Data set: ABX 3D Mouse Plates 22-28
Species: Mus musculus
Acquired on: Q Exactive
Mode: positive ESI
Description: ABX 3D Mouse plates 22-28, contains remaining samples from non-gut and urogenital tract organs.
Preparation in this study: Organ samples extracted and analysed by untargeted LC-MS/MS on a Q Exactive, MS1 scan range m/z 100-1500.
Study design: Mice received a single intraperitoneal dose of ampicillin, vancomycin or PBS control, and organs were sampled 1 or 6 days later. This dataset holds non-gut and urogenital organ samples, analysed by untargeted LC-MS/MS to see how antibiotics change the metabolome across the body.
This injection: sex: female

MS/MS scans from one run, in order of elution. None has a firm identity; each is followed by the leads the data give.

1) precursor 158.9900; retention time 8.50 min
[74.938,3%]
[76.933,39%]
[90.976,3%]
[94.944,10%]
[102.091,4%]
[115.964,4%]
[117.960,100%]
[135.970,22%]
Likely inorganic or metal-containing ion.

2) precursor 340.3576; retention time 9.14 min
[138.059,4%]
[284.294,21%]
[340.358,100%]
Ion formula C22H46NO+; adduct and structure open. A better scan would help confirm this.
Annotated peaks: 284.294 C18H38NO+ (C4H8 lost); 340.358 precursor
Possible structures for C22H45NO [M+H]+ (probability): 0.18 Docosanamide, CCCCCCCCCCCCCCCCCCCCCC(N)=O; 0.04 N-butyloctadecanamide, CCCCCCCCCCCCCCCCCC(=O)NCCCC; 0.78 none of these

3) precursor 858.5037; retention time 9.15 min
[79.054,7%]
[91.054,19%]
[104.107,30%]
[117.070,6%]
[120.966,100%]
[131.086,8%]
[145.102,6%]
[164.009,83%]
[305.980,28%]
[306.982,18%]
Ion formula C49H74NNaO8P+; adduct and structure open. Class: Glycerophospholipids. Another ion of the same compound would help confirm this.
Annotated peaks: 79.054 C6H7+; 91.054 C7H7+; 104.107 C5H14NO+; 117.070 C9H9+; 131.086 C10H11+; 145.102 C11H13+; 164.009 C2H8NNaO4P+
